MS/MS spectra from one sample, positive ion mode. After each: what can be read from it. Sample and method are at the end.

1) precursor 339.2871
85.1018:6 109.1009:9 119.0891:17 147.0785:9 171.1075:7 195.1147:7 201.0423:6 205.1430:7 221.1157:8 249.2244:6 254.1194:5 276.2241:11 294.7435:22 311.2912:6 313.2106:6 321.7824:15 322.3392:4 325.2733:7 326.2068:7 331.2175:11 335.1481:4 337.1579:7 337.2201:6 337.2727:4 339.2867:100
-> Composition C19H40NaO3+; not identified further. This ion alone may not settle the call. Retention time: 10.2 min.

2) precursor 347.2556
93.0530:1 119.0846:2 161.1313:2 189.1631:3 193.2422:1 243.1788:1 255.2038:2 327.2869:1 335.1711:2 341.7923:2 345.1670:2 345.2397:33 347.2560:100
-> Tentative composition C20H36NaO3+. A better scan would help confirm this. Retention time: 10.1 min.

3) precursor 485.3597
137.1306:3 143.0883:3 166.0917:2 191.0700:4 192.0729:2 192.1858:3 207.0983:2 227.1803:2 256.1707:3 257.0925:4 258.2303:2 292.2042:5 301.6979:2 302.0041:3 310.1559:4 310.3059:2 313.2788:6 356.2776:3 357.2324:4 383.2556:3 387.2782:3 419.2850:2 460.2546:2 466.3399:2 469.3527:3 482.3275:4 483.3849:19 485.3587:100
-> Tentative composition C29H50NaO4+. This ion alone may not settle the call. Retention time: 10.1 min.

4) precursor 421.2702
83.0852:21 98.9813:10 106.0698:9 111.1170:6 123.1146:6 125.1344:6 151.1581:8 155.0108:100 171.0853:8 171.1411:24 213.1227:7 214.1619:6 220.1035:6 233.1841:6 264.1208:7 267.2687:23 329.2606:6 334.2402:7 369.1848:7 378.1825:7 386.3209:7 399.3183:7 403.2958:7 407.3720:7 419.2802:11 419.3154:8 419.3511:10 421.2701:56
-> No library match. Formula: undetermined. By mass alone: 111.1170 C8H15+, 83.0852 C6H11+. Retention time: 10.2 min.

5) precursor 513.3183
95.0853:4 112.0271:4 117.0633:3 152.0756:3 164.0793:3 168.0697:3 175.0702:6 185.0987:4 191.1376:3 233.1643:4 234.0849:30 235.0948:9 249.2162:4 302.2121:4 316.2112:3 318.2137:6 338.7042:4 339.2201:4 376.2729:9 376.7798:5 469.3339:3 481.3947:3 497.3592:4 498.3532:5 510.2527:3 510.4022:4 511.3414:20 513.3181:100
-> Tentative composition C29H46NaO6+. A better scan would help confirm this. Retention time: 10.1 min.

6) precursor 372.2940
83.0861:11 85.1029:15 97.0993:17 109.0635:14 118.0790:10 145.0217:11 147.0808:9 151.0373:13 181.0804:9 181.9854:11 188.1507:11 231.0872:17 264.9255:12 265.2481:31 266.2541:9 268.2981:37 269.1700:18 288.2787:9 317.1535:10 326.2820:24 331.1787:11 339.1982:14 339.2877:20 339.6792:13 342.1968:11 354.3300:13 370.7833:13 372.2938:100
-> Composition C21H42NO2S+; not identified further. A better scan would help confirm this. Some main peaks are unassigned, so the spectrum may be mixed. Retention time: 10.0 min.

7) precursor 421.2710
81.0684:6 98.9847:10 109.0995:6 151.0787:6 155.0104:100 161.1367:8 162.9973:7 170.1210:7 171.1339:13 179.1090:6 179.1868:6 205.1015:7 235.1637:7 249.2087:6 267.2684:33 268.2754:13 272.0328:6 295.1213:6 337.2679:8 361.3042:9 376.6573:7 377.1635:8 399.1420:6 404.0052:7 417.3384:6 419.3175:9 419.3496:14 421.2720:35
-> Tentative composition C21H42O6P+. Retention time: 10.2 min.
Annotated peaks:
421.2720: C21H42O6P+ (precursor)
267.2684: C18H35O+
155.0104: C3H8O5P+
98.9847: H4O4P+

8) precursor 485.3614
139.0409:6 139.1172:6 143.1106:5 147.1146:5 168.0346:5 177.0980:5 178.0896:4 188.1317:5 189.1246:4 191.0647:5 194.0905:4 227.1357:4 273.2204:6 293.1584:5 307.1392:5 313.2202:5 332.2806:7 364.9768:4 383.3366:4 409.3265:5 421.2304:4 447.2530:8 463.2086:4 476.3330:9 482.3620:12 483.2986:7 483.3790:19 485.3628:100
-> Tentative composition C31H49O4+. A better scan would help confirm this. Retention time: 10.1 min.

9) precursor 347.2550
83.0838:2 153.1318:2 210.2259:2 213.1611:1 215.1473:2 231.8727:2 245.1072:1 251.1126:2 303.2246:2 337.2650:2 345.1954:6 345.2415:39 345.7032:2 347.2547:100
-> Tentative composition C20H36NaO3+. A better scan would help confirm this. Retention time: 10.1 min.

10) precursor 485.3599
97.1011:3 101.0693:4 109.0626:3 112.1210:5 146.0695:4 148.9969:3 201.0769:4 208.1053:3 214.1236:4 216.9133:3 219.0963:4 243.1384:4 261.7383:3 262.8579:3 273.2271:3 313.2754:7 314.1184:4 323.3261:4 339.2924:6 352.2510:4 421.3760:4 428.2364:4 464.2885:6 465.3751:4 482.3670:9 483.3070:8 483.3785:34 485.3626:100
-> Composition C29H50NaO4+; not identified further. This ion alone may not settle the call. Retention time: 10.1 min.

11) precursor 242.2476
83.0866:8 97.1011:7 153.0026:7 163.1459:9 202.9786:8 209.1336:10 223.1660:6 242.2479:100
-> Tentative composition C15H32NO+. A better scan would help confirm this. Retention time: 10.1 min.

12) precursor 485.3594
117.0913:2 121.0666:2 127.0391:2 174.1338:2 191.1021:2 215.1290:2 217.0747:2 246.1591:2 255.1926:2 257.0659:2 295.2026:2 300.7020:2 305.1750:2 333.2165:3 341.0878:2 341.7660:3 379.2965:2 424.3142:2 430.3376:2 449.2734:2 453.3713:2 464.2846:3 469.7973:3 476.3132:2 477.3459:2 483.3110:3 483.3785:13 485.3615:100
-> Tentative composition C29H50NaO4+. This ion alone may not settle the call. Retention time: 10.1 min.

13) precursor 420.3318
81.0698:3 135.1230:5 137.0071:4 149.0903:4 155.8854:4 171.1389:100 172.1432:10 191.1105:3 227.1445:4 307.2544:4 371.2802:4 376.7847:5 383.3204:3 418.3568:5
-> [M+NH4]+ of C22H42O6; probably Triethylene glycol bis(2-ethylhexanoate), CCCCC(CC)C(=O)OCCOCCOCCOC(=O)C(CC)CCCC or a near isomer. A better scan would help confirm this. Retention time: 10.0 min.
Structure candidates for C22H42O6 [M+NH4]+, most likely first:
33% Triethylene glycol bis(2-ethylhexanoate), CCCCC(CC)C(=O)OCCOCCOCCOC(=O)C(CC)CCCC
67% something else
Annotated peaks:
171.1389: C10H19O2+

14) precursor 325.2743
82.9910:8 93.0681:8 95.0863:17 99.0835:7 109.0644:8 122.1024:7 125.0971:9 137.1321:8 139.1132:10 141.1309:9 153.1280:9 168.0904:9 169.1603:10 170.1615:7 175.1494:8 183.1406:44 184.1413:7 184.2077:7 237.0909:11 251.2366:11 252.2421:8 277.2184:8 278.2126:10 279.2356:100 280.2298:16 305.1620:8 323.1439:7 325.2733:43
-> Tentative composition C20H37O3+. A better scan would help confirm this. Some main peaks are unassigned, so the spectrum may be mixed. Retention time: 10.2 min.

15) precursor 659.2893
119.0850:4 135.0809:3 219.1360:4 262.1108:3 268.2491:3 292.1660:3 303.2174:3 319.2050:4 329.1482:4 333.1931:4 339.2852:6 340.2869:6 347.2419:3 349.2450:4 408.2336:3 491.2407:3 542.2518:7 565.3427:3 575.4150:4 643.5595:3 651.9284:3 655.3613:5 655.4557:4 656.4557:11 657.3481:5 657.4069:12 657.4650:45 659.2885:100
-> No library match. Formula: undetermined. By mass alone: 135.0809 C9H11O+, 119.0850 C9H11+. Retention time: 10.2 min.

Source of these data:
Organism or sample type: Mus musculus
MS platform: maXis
Antibiotics: ampicillin, vancomycin, neomycin, metronidazole
Material: feces
Treatment: high-fat diet
Extract: ethanol-water (9:1)
Health: NASH, obesity, ABX
Method: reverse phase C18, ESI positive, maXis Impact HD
Strain: C57Bl/6
Time: 6 months
Project: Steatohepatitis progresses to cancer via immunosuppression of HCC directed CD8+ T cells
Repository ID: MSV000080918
